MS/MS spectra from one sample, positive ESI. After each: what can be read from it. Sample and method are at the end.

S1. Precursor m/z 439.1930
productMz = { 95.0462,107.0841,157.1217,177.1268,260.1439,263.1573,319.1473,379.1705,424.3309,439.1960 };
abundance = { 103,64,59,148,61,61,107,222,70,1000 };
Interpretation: Best ion formula, uncertain: C20H32NaO9+. It comes off at 277 s.

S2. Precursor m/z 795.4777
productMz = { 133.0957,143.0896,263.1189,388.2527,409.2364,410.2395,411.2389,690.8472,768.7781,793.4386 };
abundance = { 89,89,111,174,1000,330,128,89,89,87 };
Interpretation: Best ion formula, uncertain: C48H68NaO8+. This scan alone may not settle the call. Confidence 0.72. It comes off at 287 s.

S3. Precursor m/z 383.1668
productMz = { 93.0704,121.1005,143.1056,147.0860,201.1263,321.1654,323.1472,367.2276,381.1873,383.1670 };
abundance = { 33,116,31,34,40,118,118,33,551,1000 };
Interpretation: Ion C17H28NaO8+, likely [M+Na]+ of C17H28O8; structure open. It comes off at 281 s.

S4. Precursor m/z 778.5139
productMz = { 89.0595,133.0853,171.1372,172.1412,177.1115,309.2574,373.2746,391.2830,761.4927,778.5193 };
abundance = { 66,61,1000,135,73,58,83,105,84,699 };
label = ["C4H9O2+","C6H13O3+","C10H19O2+","","","C23H33+","C24H37O3+","C24H39O4+","","C36H76NO16+ precursor"]
Interpretation: Tentatively CCCCCCCC(=O)OCCOCCOCCOCCOCCOCCOCCOCCOCCOCCOCCOCCOCCOCCO (C36H72O16, [M+NH4]+). Class: Fatty Acyls. Confidence 0.69. It comes off at 307 s.
Ranked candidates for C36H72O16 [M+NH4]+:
  69% CCCCCCCC(=O)OCCOCCOCCOCCOCCOCCOCCOCCOCCOCCOCCOCCOCCOCCO
  4% CCCCC(CC)C(=O)OCCOCCOCCOCCOCCOCCOCCOCCOCCOCCOCCOCCOCCOCCO
  27% not listed

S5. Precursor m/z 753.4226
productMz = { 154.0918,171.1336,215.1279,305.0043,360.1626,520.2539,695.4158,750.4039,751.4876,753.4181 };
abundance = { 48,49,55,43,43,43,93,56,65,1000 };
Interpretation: Composition C34H66NaO16+; not identified further. Another ion of the same compound would help confirm this. It comes off at 308 s.

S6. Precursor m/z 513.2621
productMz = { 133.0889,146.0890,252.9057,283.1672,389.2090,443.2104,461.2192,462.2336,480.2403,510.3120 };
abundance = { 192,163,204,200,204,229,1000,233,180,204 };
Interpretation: No annotation. It comes off at 287 s.

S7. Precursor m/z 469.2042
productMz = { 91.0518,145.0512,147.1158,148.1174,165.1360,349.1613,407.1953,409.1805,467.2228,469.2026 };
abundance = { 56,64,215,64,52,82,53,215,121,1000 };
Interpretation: Best ion formula, uncertain: C21H34NaO10+. This scan alone may not settle the call. It comes off at 294 s.

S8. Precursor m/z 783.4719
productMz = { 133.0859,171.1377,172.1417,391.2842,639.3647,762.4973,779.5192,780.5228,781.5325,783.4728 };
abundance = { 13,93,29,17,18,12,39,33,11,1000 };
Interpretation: Tentatively CCCCCCCC(=O)OCCOCCOCCOCCOCCOCCOCCOCCOCCOCCOCCOCCOCCOCCO (C36H72O16, [M+Na]+). It comes off at 305 s.

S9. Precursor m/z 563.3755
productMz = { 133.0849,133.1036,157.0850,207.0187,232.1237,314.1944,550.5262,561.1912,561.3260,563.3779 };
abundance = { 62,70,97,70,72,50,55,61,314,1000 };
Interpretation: Best ion formula, uncertain: C27H56NaO10+. Another ion of the same compound would help confirm this. It comes off at 283 s.

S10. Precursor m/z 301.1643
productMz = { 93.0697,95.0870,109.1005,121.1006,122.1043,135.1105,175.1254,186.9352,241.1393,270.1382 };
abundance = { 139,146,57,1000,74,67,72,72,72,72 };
label = ["C7H9+","","C8H13+","C9H13+","","","","","",""]
Interpretation: Best ion formula, uncertain: C15H25O6+. Confidence 0.81. It comes off at 279 s.

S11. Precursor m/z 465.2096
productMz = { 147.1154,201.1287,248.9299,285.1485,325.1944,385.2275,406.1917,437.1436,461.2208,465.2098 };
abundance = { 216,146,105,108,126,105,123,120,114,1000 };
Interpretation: Best ion formula, uncertain: C22H34NaO9+. This scan alone may not settle the call. It comes off at 290 s.

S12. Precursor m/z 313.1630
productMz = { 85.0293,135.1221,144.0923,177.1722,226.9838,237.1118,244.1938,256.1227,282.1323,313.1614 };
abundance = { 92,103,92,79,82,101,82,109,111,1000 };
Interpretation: Best ion formula, uncertain: C14H26NaO6+. This scan alone may not settle the call. It comes off at 293 s.

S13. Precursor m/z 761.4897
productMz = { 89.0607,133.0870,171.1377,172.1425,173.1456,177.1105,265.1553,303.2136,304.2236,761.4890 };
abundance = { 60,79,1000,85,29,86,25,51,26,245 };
label = ["","","C10H19O2+","","","","","","","C36H73O16+ precursor"]
Interpretation: Best ion formula, uncertain: C36H73O16+. This scan alone may not settle the call. Confidence 0.83. It comes off at 306 s.
Ranked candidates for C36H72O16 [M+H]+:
  9% CCCCC(CC)C(=O)OCCOCCOCCOCCOCCOCCOCCOCCOCCOCCOCCOCCOCCOCCO
  6% CCCCCCCC(=O)OCCOCCOCCOCCOCCOCCOCCOCCOCCOCCOCCOCCOCCOCCO
  85% not listed

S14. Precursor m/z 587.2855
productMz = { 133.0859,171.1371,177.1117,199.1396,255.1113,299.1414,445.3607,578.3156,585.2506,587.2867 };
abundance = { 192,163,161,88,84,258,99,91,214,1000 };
label = ["","C10H19O2+","","","C15H15N2O2+","C22H19O+","","","","C33H39N4O6+ precursor"]
Interpretation: Best ion formula, uncertain: C33H39N4O6+. This scan alone may not settle the call. Confidence 0.81. It comes off at 282 s.
Ranked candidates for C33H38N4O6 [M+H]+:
  9% CC=C1C(=Cc2[nH]c(C=c3[nH]c(=CC4=NC(=O)C(CC)=C4C)c(C)c3CCC(=O)O)c(CCC(=O)O)c2C)N=C(O)C1C
  4% C=Cc1c(CC2=NC(=O)C(CCC(=O)O)=C2C)[nH]c(Cc2[nH]c(CC3=NC(=O)C(CCC(=O)O)=C3C)c(C)c2CC)c1C
  87% not listed

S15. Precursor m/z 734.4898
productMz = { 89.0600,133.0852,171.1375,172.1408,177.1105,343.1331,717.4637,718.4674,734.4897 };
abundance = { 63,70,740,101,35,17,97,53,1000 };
label = ["C4H9O2+","C6H13O3+","C10H19O2+","","","","C34H69O15+ loss of NH3","","C34H72NO15+ precursor"]
Interpretation: [M+NH4]+ of C34H68O15, probably CCCCCCCC(=O)OCCOCCOCCOCCOCCOCCOCCOCCOCCOCCOCCOCCOCCO. Confidence 0.74. It comes off at 304 s.
Ranked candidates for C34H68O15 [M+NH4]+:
  74% CCCCCCCC(=O)OCCOCCOCCOCCOCCOCCOCCOCCOCCOCCOCCOCCOCCO
  4% CCCCC(CC)C(=O)OCCOCCOCCOCCOCCOCCOCCOCCOCCOCCOCCOCCOCCO
  22% not listed

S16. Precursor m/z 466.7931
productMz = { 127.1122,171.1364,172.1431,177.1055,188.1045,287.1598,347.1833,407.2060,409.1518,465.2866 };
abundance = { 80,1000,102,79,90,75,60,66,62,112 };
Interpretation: Low-mass fragments fit 172.1431 C8H18N3O+, 127.1122 C8H15O+. It comes off at 308 s.

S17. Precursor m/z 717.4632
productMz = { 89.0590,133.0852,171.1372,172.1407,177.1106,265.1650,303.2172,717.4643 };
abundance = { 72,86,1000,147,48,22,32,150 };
label = ["C4H9O2+","C6H13O3+","C10H19O2+","","","","","C34H69O15+ precursor"]
Interpretation: [M+H]+ of C34H68O15, probably CCCCCCCC(=O)OCCOCCOCCOCCOCCOCCOCCOCCOCCOCCOCCOCCOCCO. Class: Fatty Acyls. Confidence 0.75. It comes off at 304 s.
Ranked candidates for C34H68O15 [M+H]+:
  75% CCCCCCCC(=O)OCCOCCOCCOCCOCCOCCOCCOCCOCCOCCOCCOCCOCCO
  25% not listed

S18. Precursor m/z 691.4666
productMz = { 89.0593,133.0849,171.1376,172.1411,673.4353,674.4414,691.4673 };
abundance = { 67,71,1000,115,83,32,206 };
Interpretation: Tentatively CCCCCCCC(=O)OCCOCCOCCOCCOCCOCCOCCOCCOCCOCCOCCOCCO (C32H64O14, [M+NH4]+). Class: Fatty Acyls. What was isolated is the M+1 isotope of that ion. Confidence 0.64. It comes off at 302 s.

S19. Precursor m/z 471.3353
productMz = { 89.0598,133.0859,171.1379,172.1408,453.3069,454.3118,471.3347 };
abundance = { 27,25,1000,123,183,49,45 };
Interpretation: Tentative formulas, best first: C27H43N4O3+ (score 0.11, explains 56%). It comes off at 298 s.

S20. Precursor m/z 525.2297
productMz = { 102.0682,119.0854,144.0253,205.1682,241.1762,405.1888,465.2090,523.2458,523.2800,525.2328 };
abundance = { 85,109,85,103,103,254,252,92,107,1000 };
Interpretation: Best ion formula, uncertain: C24H38NaO11+. This scan alone may not settle the call. It comes off at 293 s.

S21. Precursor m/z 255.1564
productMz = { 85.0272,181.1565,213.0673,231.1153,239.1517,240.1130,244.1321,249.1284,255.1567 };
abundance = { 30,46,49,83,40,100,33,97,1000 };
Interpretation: Best ion formula, uncertain: C12H24NaO4+. This scan alone may not settle the call. It comes off at 287 s.

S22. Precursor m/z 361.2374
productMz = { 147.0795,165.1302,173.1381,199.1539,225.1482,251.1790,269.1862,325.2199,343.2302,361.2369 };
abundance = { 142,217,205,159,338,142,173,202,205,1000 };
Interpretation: Composition C22H33O4+; not identified further. It comes off at 267 s.

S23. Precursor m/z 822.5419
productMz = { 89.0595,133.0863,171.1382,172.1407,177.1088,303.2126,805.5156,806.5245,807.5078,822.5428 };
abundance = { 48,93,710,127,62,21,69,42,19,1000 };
label = ["C4H9O2+","C6H13O3+","C10H19O2+","","","","C38H77O17+ loss of NH3","","","C38H80NO17+ precursor"]
Interpretation: [M+NH4]+ of C38H76O17, probably CCCCCCCC(=O)OCCOCCOCCOCCOCCOCCOCCOCCOCCOCCOCCOCCOCCOCCOCCO. Class: Fatty Acyls. Confidence 0.71. It comes off at 307 s.
Ranked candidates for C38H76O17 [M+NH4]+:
  71% CCCCCCCC(=O)OCCOCCOCCOCCOCCOCCOCCOCCOCCOCCOCCOCCOCCOCCOCCO
  4% CCCCC(CC)C(=O)OCCOCCOCCOCCOCCOCCOCCOCCOCCOCCOCCOCCOCCOCCOCCO
  25% not listed

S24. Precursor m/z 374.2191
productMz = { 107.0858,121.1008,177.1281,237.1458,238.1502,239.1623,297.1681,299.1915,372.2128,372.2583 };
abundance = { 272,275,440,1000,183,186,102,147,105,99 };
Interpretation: Composition C18H32NO7+; not identified further. This scan alone may not settle the call. It comes off at 278 s.

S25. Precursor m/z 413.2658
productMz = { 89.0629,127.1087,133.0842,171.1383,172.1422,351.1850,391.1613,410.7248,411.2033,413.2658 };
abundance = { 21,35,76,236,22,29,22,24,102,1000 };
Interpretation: Best ion formula, uncertain: C24H38NaO4+. This scan alone may not settle the call. It comes off at 307 s.

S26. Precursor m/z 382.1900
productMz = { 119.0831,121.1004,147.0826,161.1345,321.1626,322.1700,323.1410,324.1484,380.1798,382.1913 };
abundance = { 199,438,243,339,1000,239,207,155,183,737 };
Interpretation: Losses from the precursor: C2H4O2 to 322.1700. Low-mass fragments fit 121.1004 C9H13+. It comes off at 282 s.

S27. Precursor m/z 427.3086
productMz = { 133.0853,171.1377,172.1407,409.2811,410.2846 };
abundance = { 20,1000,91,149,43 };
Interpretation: Tentative formulas, best first: C25H39N4O2+ (score 0.14, explains 53%). It comes off at 297 s.

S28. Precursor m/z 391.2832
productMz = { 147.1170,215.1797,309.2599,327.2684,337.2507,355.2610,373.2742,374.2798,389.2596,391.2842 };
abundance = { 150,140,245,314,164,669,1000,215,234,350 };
label = ["C11H15+","C16H23+","","C23H35O+ loss of CH2O2 + H2O","C24H33O+ loss of 3 H2O","C24H35O2+ loss of 2 H2O","C24H37O3+ loss of H2O","","","C24H39O4+ precursor"]
Interpretation: Tentatively 12-Ketolithocholic acid, CC(CCC(=O)O)C1CCC2C3CCC4CC(O)CCC4(C)C3CC(=O)C12C (C24H38O4, [M+H]+). Class: Steroids and steroid derivatives. Confidence 0.57. It comes off at 297 s.
Ranked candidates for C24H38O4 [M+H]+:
  57% 12-Ketolithocholic acid, CC(CCC(=O)O)C1CCC2C3CCC4CC(O)CCC4(C)C3CC(=O)C12C
  7% CC(CCC(=O)O)C1CCC2C3CCC4CCCCC4(C)C3C(=O)C(O)C12C
  4% 3beta-Hydroxy-11-oxo-5beta-cholan-24-oic Acid, CC(CCC(=O)O)C1CCC2C3CCC4CC(O)CCC4(C)C3C(=O)CC12C
  4% 3a,7k-chenodeoxy-cholic-acid, CC(CCC(=O)O)C1CCC2C3C(=O)CC4CC(O)CCC4(C)C3CCC12C
  4% 7beta-Hydroxy-12-oxo-5beta-cholan-24-oic Acid, CC(CCC(=O)O)C1CCC2C3C(O)CC4CCCCC4(C)C3CC(=O)C12C
  24% not listed

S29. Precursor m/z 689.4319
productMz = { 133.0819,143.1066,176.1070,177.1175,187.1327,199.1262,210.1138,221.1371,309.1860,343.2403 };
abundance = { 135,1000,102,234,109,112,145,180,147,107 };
label = ["","C8H15O2+","","","C10H19O3+","","","C10H21O5+","C21H25O2+","C26H31+"]
Interpretation: Best ion formula, uncertain: C32H65O15+. Another ion of the same compound would help confirm this. Confidence 0.58. It comes off at 269 s.

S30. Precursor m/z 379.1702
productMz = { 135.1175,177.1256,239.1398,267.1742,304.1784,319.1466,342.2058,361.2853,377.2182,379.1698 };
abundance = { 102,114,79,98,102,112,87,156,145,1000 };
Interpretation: Best ion formula, uncertain: C18H28NaO7+. This scan alone may not settle the call. It comes off at 273 s.

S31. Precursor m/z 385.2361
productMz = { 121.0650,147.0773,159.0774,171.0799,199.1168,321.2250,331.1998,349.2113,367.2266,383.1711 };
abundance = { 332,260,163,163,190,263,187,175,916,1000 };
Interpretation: Best ion formula, uncertain: C24H33O4+. It comes off at 277 s.

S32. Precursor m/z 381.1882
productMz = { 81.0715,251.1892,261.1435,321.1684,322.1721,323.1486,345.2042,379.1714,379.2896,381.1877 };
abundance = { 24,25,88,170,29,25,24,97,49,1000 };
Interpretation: Best ion formula, uncertain: C18H30NaO7+. It comes off at 283 s.

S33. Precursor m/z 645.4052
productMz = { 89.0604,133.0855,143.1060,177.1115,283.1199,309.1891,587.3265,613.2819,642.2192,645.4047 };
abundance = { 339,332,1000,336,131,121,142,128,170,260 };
label = ["C4H9O2+","C6H13O3+","C8H15O2+","","","C14H29O7+","C26H51O14+ loss of C4H10","","","C30H61O14+ precursor"]
Interpretation: Best ion formula, uncertain: C30H61O14+. Confidence 0.84. It comes off at 268 s.
Ranked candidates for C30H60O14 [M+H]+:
  15% CCCCCC(=O)OCCOCCOCCOCCOCCOCCOCCOCCOCCOCCOCCOCCO
  85% not listed

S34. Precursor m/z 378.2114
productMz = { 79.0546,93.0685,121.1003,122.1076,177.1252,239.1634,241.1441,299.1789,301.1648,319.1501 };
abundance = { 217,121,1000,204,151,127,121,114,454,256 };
label = ["C6H7+","","C9H13+","","","C14H23O3+","C13H21O4+","","C15H25O6+ loss of C2H7NO2",""]
Interpretation: Ion C17H32NO8+, likely [M+NH4]+ of C17H28O8; structure open. Class: Carboxylic acids and derivatives. This scan alone may not settle the call. Confidence 0.91. It comes off at 280 s.
Ranked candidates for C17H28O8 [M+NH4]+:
  13% [5-acetyloxy-3,3-bis(2-acetyloxyethyl)pentyl] acetate, CC(=O)OCCC(CCOC(C)=O)(CCOC(C)=O)CCOC(C)=O
  10% 4,6,8-triacetyloxynonan-2-yl acetate, CC(=O)OC(C)CC(CC(CC(C)OC(C)=O)OC(C)=O)OC(C)=O
  5% [(2R,3R,4R,5S)-3,4,5-triacetyloxynonan-2-yl] acetate, CCCCC(OC(C)=O)C(OC(C)=O)C(OC(C)=O)C(C)OC(C)=O
  72% not listed

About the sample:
Source: Homo sapiens
Instrument: maXis
Study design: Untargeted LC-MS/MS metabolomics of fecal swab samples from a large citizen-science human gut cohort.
Material: feces
Extract: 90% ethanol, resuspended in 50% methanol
Clinical group: unhealthy (not otherwise specified)
Project: AmericanGut3K dataset
